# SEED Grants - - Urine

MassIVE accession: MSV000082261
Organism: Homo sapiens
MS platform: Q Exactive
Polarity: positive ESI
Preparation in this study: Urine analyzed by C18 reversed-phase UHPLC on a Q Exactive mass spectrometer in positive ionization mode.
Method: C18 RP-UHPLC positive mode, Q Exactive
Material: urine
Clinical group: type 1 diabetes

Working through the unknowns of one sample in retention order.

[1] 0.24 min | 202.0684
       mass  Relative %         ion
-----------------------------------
   143.0314         100 C4H8NaO4+
   202.0685          58 C6H13NNaO5+ precursor
   161.0406           8
    84.0807           4
Annotation?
[M+Na]+ of C6H13NO5; best candidate, uncertain: Glucosamine, NC1C(O)OC(CO)C(O)C1O. (p = 0.61).
Structure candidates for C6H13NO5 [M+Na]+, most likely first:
  Glucosamine, NC1C(O)OC(CO)C(O)C1O: 0.61
  2-amino-3,4,5,6-tetrahydroxyhexanal, NC(C=O)C(O)C(O)C(O)CO: 0.05
  6-iminohexane-1,2,3,4,5-pentol, N=CC(O)C(O)C(O)C(O)CO: 0.04
  not listed: 0.30

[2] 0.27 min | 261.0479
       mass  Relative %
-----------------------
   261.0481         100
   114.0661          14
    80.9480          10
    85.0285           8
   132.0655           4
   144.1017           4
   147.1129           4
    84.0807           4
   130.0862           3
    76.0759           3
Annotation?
Fragments with one fitting formula: 114.0661 C4H8N3O+, 85.0285 C4H5O2+, 76.0759 C3H10NO+.

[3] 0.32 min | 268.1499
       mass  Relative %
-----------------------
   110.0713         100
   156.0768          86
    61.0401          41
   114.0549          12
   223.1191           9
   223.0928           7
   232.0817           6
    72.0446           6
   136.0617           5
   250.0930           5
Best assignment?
Fragments with one fitting formula: 136.0617 C5H6N5+, 114.0549 C5H8NO2+, 72.0446 C3H6NO+. Candidate ion formulas, none certain: C9H22N3O6+ (78% of fragment height).

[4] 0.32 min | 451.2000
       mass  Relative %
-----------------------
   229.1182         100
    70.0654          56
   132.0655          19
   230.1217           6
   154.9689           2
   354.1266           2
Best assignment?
Fragments with one fitting formula: 132.0655 C5H10NO3+, 70.0654 C4H8N+. Often a marker: 70.0654 (proline immonium); isomers are possible. Candidate ion formulas, none certain: C21H31N4O5S+ (95% of fragment height).

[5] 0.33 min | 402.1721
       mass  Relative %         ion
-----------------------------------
   162.0761         100 C6H12NO4+
   180.0866          23 C6H14NO5+
   144.0655          18 C6H10NO3+
    61.0400          15
    97.0283           7   C5H5O2+
   214.0708           6 C9H12NO5+
    85.0284           6   C4H5O2+
   127.0390           6   C6H7O3+
   114.0661           5  C4H8N3O+
   145.0494           4
Annotation?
Ion C13H28N3O11+, likely [M+NH4]+ of C13H24N2O11; structure open. (p = 0.84).
Structure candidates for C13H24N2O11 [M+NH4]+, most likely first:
  NC(=O)NC1OC(CO)C(OC2OC(CO)C(O)C(O)C2O)C(O)C1O: 0.16
  1,3-bis[3,4,5-trihydroxy-6-(hydroxymethyl)oxan-2-yl]urea, O=C(NC1OC(CO)C(O)C(O)C1O)NC1OC(CO)C(O)C(O)C1O: 0.07
  not listed: 0.77

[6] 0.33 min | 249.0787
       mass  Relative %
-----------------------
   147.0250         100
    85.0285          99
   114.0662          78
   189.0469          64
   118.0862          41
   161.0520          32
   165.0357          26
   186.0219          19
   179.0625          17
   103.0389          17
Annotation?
Fragments with one fitting formula: 103.0389 C4H7O3+, 85.0285 C4H5O2+.

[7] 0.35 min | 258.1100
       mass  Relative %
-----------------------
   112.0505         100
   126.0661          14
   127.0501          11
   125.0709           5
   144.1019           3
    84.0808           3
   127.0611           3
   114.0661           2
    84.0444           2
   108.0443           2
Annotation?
Best ion formula, uncertain: C8H21NO6P+. A better scan would help confirm this.

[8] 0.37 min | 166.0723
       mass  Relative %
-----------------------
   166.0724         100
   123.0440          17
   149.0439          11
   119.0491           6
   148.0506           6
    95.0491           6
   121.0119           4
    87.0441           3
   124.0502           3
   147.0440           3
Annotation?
Best ion formula, uncertain: C6H8N5O+. The call may need more than this one scan.

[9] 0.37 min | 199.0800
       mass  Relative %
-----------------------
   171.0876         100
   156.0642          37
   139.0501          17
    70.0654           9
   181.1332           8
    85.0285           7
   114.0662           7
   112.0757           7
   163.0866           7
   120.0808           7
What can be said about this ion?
Fragments with one fitting formula: 114.0662 C4H8N3O+, 85.0285 C4H5O2+.

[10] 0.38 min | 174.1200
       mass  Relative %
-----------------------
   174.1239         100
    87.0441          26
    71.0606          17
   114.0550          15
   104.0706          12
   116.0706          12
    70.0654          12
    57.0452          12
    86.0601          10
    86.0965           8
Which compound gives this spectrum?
Unknown.

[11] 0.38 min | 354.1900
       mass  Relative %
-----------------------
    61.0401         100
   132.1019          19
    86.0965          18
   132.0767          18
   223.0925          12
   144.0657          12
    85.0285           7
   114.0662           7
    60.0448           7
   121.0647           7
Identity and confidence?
Fragments with one fitting formula: 144.0657 C6H10NO3+, 132.1019 C6H14NO2+, 121.0647 C8H9O+, 114.0662 C4H8N3O+, 86.0965 C5H12N+, 85.0285 C4H5O2+, 60.0448 C2H6NO+. Often a marker: 86.0965 (leucine or isoleucine immonium); isomers are possible.

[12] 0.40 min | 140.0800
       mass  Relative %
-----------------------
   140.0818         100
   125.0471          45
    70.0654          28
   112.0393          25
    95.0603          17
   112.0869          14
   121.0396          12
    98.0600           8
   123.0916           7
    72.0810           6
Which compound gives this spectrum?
Fragments with one fitting formula: 112.0869 C5H10N3+, 98.0600 C5H8NO+, 95.0603 C5H7N2+, 72.0810 C4H10N+, 70.0654 C4H8N+. Often a marker: 70.0654 (proline immonium); isomers are possible.

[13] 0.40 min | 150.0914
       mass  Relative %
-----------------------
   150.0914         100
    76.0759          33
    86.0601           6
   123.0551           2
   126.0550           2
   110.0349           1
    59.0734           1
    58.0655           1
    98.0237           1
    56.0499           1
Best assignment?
Ion C9H12NO+, likely [M+H]+ of C9H11NO; structure open.

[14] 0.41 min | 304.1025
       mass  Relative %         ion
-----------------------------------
   128.0706         100 C6H10NO2+
   229.1547          64
   173.0434          33
   127.0389          24   C6H7O3+
   114.0663           7
   304.1012           6 C12H18NO8+ precursor
   159.0765           5
   140.0818           5
    72.0811           4
    85.0285           4
Which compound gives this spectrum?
Best ion formula, uncertain: C12H18NO8+. (p = 0.71)

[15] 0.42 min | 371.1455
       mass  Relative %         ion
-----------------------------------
   192.0654         100 C10H10NO3+
    94.0651          53    C6H8N+
   209.0921          53 C10H13N2O3+
   136.0758          30  C8H10NO+
   146.0601          27   C9H8NO+
   114.0662          19
    85.0285          18   C4H5O2+
   174.0549          14 C10H8NO2+
   150.0549          14  C8H8NO2+
   196.0968          12 C10H14NO3+
Best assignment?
[M+H]+ of C16H22N2O8; best candidate, uncertain: NC(CC(=O)c1ccccc1NC1OC(CO)C(O)C(O)C1O)C(=O)O. Likely class: Organooxygen compounds. (p = 0.62).
Structure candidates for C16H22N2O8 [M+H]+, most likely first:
  NC(CC(=O)c1ccccc1NC1OC(CO)C(O)C(O)C1O)C(=O)O: 0.62
  not listed: 0.38

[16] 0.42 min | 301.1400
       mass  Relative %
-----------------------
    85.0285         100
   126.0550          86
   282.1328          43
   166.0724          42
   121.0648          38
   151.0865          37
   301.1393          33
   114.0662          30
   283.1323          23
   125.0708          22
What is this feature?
Fragments with one fitting formula: 166.0724 C6H8N5O+, 151.0865 C8H11N2O+, 126.0550 C6H8NO2+, 125.0708 C6H9N2O+, 121.0648 C8H9O+, 114.0662 C4H8N3O+, 85.0285 C4H5O2+.

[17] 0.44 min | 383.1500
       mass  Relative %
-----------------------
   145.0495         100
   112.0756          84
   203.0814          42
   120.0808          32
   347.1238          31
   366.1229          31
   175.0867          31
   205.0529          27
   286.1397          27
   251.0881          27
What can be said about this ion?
Precursor loses NH3 to 366.1229. Fragments with one fitting formula: 145.0495 C6H9O4+, 120.0808 C8H10N+, 112.0756 C6H10NO+. Often a marker: 120.0808 (phenylalanine immonium); isomers are possible.

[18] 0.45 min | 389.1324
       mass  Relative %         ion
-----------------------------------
   173.0420         100 C5H10NaO5+
    61.0401          50
   389.1316          35 C17H22N2NaO7+ precursor
   120.0808          33   C8H10N+
   166.0863          28 C9H12NO2+
   316.1157          19 C15H19NNaO5+
   113.0209          15 C3H6NaO3+
   298.1042          13 C15H17NNaO4+
   144.0657           7 C6H10NO3+
   210.0759           7 C10H12NO4+
What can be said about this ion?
Best ion formula, uncertain: C17H22N2NaO7+. (p = 0.67).
Structure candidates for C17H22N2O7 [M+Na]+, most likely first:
  O=C(O)C1Cc2c([nH]c3ccccc23)C(C(O)C(O)C(O)C(O)CO)N1: 0.49
  Tryptophan 2-C-mannoside, NC(Cc1c(C2OC(CO)C(O)C(O)C2O)[nH]c2ccccc12)C(=O)O: 0.04
  not listed: 0.47

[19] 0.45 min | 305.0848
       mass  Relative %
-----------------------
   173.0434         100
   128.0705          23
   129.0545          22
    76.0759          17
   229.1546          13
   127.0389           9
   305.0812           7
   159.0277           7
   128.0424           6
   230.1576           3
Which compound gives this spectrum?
Precursor loses C5H8O4 to 173.0434. Fragments with one fitting formula: 129.0545 C6H9O3+, 128.0705 C6H10NO2+, 127.0389 C6H7O3+, 76.0759 C3H10NO+.

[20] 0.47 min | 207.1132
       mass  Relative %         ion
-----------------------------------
    94.0651         100    C6H8N+
   146.0600          65   C9H8NO+
   192.0653          54
   136.0757          43  C8H10NO+
   174.0549          41
   150.0549          37  C8H8NO2+
   191.1181          29
   120.0443          25   C7H6NO+
   163.1230          18 C10H15N2+
   118.0650          16    C8H8N+
Annotation?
Best ion formula, uncertain: C11H15N2O2+. The call may need more than this one scan. (p = 0.77)

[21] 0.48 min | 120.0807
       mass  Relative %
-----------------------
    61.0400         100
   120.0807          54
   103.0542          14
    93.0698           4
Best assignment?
The ion is C8H10N+. Much of the strong signal is not assigned to this ion.

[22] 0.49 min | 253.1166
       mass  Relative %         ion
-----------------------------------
   120.0807         100   C8H10N+
   253.1171          51 C10H18N2NaO4+ precursor
   137.0458          27
   148.0867          18
   165.1001          16 C7H14N2NaO+
   136.0757          16  C8H10NO+
   207.1492           8
   138.0498           8
   235.1045           7 C10H16N2NaO3+
    76.0759           7  C3H10NO+
Annotation?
Ion C10H18N2NaO4+, likely [M+Na]+ of C10H18N2O4; structure open. A better scan would help confirm this. (p = 0.77).
Structure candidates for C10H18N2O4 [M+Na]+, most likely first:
  N,N'-Diacetyl-lysine, CC(=O)NCCCCC(NC(C)=O)C(=O)O: 0.42
  not listed: 0.58

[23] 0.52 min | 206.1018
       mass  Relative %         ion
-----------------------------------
   125.0597         100   C7H9O2+
   153.0546          64   C8H9O3+
    81.0700          45     C6H9+
   111.0440          43   C6H7O2+
   171.0652          41  C8H11O4+
   129.0546          35   C6H9O3+
   120.0808          30
    79.0544          20     C6H7+
    97.0649          15    C6H9O+
   163.0026          15
Best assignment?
Ion C8H16NO5+, likely [M+NH4]+ of C8H12O5; structure open. (p = 0.84)

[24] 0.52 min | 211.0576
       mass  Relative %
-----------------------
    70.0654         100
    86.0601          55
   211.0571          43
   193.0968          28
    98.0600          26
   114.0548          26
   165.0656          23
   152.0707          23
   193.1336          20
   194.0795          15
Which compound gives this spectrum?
Unassigned.

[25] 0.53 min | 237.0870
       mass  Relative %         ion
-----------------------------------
   136.0757         100  C8H10NO+
    84.0809          99   C5H10N+
   192.0654          89 C10H10NO3+
   146.0600          85   C9H8NO+
   174.0550          77 C10H8NO2+
   135.0917          67  C8H11N2+
   108.0444          66   C6H6NO+
   192.1014          64
    94.0652          50    C6H8N+
   148.1121          47
Identity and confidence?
Likely Formylkynurenine, NC(CC(=O)c1ccccc1NC=O)C(=O)O (C11H12N2O4, [M+H]+). (p = 0.79).
Structure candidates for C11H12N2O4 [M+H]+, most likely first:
  Formylkynurenine, NC(CC(=O)c1ccccc1NC=O)C(=O)O: 0.79
  4-(2-aminophenyl)-2-formamido-4-oxobutanoic acid, Nc1ccccc1C(=O)CC(NC=O)C(=O)O: 0.09
  not listed: 0.12

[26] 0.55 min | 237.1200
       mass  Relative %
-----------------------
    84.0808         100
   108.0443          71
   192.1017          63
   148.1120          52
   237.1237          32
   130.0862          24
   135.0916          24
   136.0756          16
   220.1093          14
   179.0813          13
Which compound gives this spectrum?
Fragments with one fitting formula: 130.0862 C6H12NO2+, 84.0808 C5H10N+. Often a marker: 84.0808 (lysine or pipecolate immonium); isomers are possible.

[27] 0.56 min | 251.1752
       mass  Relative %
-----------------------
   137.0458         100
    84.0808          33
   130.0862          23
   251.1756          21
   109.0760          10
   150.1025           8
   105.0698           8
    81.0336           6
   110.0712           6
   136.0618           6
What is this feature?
Ion C14H23N2O2+, likely [M+H]+ of C14H22N2O2; structure open.

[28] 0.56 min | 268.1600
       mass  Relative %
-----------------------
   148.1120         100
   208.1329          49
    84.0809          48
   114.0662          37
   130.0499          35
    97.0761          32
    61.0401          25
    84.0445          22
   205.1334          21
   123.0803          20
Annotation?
Fragments with one fitting formula: 97.0761 C5H9N2+.

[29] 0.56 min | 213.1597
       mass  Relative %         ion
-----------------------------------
   213.1596         100 C11H21N2O2+ precursor
   195.1492          24 C11H19N2O+
   185.1033          16
   114.0662          15
   195.1128          15
   177.1023          14
   151.1231          12  C9H15N2+
   165.1386          11 C10H17N2+
    99.0804          11   C6H11O+
   150.0550           8
What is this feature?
Best ion formula, uncertain: C11H21N2O2+. (p = 0.83)

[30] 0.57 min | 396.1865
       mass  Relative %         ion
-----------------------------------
   185.1172         100 C10H17O3+
   139.1117          66   C9H15O+
   167.1067          38 C10H15O2+
   121.1012          23    C9H13+
   219.1127          18
    81.0700          12     C6H9+
   220.1170           8
   114.0662           8
    93.0698           7     C7H9+
   141.0181           6   C6H5O4+
Identity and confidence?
Ion C16H30NO10+, likely [M+NH4]+ of C16H26O10; structure open. (p = 0.86)
